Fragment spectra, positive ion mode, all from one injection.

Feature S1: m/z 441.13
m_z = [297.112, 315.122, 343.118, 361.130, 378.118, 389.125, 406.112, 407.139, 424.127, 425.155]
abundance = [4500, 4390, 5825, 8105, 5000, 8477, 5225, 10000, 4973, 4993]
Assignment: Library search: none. No formula scored well. tR 177 s.

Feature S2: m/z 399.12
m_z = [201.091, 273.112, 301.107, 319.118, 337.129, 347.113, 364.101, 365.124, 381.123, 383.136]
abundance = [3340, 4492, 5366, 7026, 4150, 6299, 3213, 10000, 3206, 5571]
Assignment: Probably not a sample metabolite as such: calcium adduct ion, CaC16H25NO8+. tR 179 s.

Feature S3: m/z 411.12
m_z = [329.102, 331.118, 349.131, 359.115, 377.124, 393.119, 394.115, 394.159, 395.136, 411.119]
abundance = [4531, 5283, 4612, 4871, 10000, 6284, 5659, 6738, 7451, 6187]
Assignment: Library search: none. No formula scored well. tR 187 s.

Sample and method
Source given for the study: environmental samples
Mass spectrometer: Q Exactive
Preparation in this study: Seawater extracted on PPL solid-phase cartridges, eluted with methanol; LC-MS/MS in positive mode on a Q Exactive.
Method: positive mode
Extract: PPL solid-phase extraction
Material: seawater dissolved organic matter
Title: Marine DOM Hawaii K-Bay Survey
